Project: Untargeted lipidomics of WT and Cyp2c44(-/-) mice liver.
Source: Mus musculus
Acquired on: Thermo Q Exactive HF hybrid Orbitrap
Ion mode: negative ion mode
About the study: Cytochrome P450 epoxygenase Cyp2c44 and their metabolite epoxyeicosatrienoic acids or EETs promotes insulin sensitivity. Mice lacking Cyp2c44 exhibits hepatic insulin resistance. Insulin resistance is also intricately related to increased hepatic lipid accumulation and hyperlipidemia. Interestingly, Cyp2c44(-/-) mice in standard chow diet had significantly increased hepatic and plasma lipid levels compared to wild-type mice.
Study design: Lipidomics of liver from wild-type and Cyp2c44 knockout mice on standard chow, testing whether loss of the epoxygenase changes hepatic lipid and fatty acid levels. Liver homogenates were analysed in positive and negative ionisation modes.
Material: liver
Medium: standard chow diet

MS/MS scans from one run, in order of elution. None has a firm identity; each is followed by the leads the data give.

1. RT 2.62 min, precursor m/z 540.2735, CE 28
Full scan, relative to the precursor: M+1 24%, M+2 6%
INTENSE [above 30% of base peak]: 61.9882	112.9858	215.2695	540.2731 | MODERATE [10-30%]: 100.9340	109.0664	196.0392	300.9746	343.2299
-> Composition C27H43NO8P-; not identified further. This scan alone may not settle the call.

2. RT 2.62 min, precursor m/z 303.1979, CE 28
INTENSE [above 30% of base peak]: 57.0348 [C3H5O-]	59.0142 [C2H3O2-]	87.0089 [C3H3O3-]	241.1954	257.1035	300.9731	303.1968 [C19H27O3- precursor] | MODERATE [10-30%]: 175.1490 [C13H19-]	201.1649 [C15H21-]	259.2071 [C18H27O- loss of CO2]
-> Ion formula probably C19H27O3-. The spectrum may be mixed.

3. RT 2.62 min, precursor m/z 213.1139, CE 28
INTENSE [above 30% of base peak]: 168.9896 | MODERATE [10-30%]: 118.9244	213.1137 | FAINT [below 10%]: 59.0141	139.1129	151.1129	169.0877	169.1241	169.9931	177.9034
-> Ion formula probably C11H17O4-. This ion alone may not settle the call. Some main peaks are unassigned, so the spectrum may be mixed. The spectrum may be mixed.

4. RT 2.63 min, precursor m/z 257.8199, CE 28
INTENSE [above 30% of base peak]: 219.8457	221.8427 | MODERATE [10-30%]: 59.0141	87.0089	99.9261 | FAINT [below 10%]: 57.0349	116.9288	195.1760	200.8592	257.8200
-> Likely inorganic or metal-containing ion. This scan alone may not settle the call. The spectrum may be mixed.

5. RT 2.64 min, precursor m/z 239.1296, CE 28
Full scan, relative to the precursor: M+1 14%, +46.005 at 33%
INTENSE [above 30% of base peak]: 112.9861	195.1392 [C12H19O2- loss of CO2] | MODERATE [10-30%]: 151.1125 [C10H15O- loss of C3H4O3]	154.0638 [C8H10O3-•]	167.1442 [C11H19O- loss of C2O3]	221.1178 [C13H17O3- loss of H2O]	239.1292 [C13H19O4- precursor] | FAINT [below 10%]: 68.9948	195.1033 [C11H15O3- loss of C2H4O]	214.8802
-> Ion formula probably C13H19O4-.

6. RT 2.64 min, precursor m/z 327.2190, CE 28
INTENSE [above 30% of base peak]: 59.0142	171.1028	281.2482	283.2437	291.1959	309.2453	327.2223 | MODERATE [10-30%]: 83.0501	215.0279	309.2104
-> By mass alone: 171.1028 C9H15O3-, 83.0501 C5H7O-, 59.0142 C2H3O2-. The spectrum may be mixed.

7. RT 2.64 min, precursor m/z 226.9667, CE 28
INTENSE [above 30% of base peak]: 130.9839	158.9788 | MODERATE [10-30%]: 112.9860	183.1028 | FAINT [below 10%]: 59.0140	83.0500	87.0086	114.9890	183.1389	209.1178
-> Not annotated. The spectrum may be mixed.

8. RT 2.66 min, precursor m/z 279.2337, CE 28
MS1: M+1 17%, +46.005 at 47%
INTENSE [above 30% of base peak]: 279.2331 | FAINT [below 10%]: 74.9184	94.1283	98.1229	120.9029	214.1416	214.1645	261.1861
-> Ion formula probably C18H31O2-.

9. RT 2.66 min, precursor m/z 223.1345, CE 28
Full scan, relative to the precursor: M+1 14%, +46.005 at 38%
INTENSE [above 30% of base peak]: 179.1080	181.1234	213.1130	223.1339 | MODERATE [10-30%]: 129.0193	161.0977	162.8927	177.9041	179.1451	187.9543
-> Ion formula probably C13H19O3-.

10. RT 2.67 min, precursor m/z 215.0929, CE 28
INTENSE [above 30% of base peak]: 59.0142 [C2H3O2-]	125.8735	171.1031 [C9H15O3- loss of CO2]	215.0927 [C10H15O5- precursor] | MODERATE [10-30%]: 71.0132 [C3H3O2-]	73.0289 [C3H5O2-]	125.0976 [C8H13O- loss of C2H2O4]	153.1290	177.9035	197.1187
-> Ion formula probably C10H15O5-. The spectrum may be mixed.

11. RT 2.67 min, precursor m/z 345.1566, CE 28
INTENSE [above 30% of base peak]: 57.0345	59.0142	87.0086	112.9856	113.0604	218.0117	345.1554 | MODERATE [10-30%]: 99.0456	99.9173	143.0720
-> Reads as magnesium adduct ion (MgC15H28NO4Cl-). The spectrum may be mixed.

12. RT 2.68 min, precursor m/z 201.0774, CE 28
INTENSE [above 30% of base peak]: 87.0089 [C3H3O3-]	99.9262	113.0609 [C6H9O2- loss of C3H4O3]	116.9289	139.1130	201.0783 [C9H13O5- precursor] | MODERATE [10-30%]: 57.0347 [C3H5O-]	59.0139 [C2H3O2-]	99.0453 [C5H7O2-]	157.0872 [C8H13O3- loss of CO2]
-> Ion formula probably C9H13O5-. This spectrum alone may not be enough to confirm it. The spectrum may be mixed.

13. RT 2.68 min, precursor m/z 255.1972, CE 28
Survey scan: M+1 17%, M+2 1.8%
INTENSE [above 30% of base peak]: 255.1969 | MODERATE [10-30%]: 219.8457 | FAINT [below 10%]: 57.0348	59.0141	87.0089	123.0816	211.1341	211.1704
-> Ion formula probably C15H27O3-. May be an in-source fragment.

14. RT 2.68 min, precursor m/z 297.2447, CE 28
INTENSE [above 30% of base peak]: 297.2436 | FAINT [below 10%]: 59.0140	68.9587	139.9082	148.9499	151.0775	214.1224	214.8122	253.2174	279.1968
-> Ion formula probably C18H33O3-. This scan alone may not settle the call. The spectrum may be mixed.

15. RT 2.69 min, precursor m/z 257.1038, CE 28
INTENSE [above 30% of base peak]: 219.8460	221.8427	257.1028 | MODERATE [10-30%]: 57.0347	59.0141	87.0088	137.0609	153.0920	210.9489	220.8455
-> Ion formula probably C12H17O6-. This scan alone may not settle the call. The spectrum may be mixed.

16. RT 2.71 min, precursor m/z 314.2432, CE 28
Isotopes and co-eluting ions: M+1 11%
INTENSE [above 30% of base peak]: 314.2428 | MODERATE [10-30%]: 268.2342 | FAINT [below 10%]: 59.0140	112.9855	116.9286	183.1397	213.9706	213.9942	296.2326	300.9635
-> Losses from the precursor: H2O to 296.2326. By mass alone: 59.0140 C2H3O2-.

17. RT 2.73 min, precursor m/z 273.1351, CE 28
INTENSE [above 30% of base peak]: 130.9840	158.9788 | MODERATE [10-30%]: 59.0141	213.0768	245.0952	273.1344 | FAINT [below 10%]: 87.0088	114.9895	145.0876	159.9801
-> Composition C13H21O6-; not identified further. This ion alone may not settle the call. Some main peaks are unassigned, so the spectrum may be mixed. The spectrum may be mixed.

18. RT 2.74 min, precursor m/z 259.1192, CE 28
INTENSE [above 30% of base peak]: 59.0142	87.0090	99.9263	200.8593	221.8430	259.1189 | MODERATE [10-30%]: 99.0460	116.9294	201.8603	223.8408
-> Composition C12H19O6-; not identified further. This scan alone may not settle the call. The spectrum may be mixed.

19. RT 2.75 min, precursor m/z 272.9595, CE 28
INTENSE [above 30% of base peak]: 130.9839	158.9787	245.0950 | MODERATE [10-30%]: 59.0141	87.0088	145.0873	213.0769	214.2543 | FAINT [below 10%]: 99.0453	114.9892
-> By mass alone: 59.0141 C2H3O2-. The spectrum may be mixed.

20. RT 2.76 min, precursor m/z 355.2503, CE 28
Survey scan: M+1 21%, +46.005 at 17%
INTENSE [above 30% of base peak]: 355.2484 [C20H35O5- precursor] | MODERATE [10-30%]: 59.0141 [C2H3O2-]	87.0087 [C3H3O3-]	99.9260	116.9289 | FAINT [below 10%]: 269.2130 [C16H29O3- loss of C4H6O2]	293.2490 [C19H33O2- loss of CH2O3]	309.2430 [C19H33O3- loss of CH2O2]	319.2276 [C20H31O3- loss of 2 H2O]	337.2375
-> Ion formula probably C20H35O5-. This scan alone may not settle the call.

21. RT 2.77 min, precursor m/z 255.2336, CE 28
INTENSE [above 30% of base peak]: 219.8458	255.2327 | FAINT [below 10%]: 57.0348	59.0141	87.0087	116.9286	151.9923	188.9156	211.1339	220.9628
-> Ion formula probably C16H31O2-. The spectrum may be mixed.

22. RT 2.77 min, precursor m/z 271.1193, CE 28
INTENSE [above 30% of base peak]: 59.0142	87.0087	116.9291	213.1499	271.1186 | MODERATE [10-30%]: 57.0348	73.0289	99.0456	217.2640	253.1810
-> Ion formula probably C13H19O6-. The spectrum may be mixed.

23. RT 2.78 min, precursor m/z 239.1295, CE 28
INTENSE [above 30% of base peak]: 112.9861	195.1392 [C12H19O2- loss of CO2] | MODERATE [10-30%]: 68.9949	135.0817 [C9H11O-]	151.1129 [C10H15O- loss of C3H4O3]	154.0644 [C8H10O3-•]	195.1038 [C11H15O3- loss of C2H4O]	215.0338	239.1278 [C13H19O4- precursor] | FAINT [below 10%]: 57.0348 [C3H5O-]
-> Ion formula probably C13H19O4-. The spectrum may be mixed.

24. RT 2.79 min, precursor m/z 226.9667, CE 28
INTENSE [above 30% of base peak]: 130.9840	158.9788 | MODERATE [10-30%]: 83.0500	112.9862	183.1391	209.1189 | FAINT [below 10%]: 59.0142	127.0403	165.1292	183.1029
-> Unassigned. The spectrum may be mixed.

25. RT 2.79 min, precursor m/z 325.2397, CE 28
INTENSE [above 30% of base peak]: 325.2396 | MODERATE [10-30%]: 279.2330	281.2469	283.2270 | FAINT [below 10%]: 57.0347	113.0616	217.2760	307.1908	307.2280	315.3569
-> Composition C19H33O4-; not identified further. The spectrum may be mixed.

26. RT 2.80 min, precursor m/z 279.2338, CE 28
INTENSE [above 30% of base peak]: 279.2331 [C18H31O2- precursor] | FAINT [below 10%]: 59.0140 [C2H3O2-]	135.1185 [C10H15-]	159.9892	179.1080 [C11H15O2-]	207.1389 [C13H19O2- loss of C5H12]	261.1856
-> Ion C18H31O2-, likely [M-H]- of C18H32O2; structure open. The spectrum may be mixed.

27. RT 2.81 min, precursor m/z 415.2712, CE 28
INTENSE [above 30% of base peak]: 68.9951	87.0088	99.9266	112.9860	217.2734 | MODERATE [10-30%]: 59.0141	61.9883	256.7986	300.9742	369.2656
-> Ion formula probably C22H39O7-. This scan alone may not settle the call. Some main peaks are unassigned, so the spectrum may be mixed. The spectrum may be mixed.

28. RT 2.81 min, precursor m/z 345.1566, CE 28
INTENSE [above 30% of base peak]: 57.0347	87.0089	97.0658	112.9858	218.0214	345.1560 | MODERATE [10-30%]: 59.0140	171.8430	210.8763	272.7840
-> Ion formula probably C16H25O8-. This spectrum alone may not be enough to confirm it. The spectrum may be mixed.

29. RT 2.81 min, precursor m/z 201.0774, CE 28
INTENSE [above 30% of base peak]: 59.0141 [C2H3O2-]	87.0089 [C3H3O3-]	99.9259	113.0611 [C6H9O2- loss of C3H4O3]	116.9291	139.1133	201.0780 [C9H13O5- precursor] | MODERATE [10-30%]: 57.0348 [C3H5O-]	157.0875 [C8H13O3- loss of CO2]	183.1016
-> Ion formula probably C9H13O5-. This spectrum alone may not be enough to confirm it. The spectrum may be mixed.

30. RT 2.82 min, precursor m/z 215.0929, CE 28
INTENSE [above 30% of base peak]: 59.0140 [C2H3O2-]	125.8736	171.1033 [C9H15O3- loss of CO2]	215.0923 [C10H15O5- precursor] | MODERATE [10-30%]: 73.0288 [C3H5O2-]	106.9810	153.0925 [C9H13O2- loss of CH2O3]	153.1287	177.9034	197.1180
-> Ion formula probably C10H15O5-. The spectrum may be mixed.
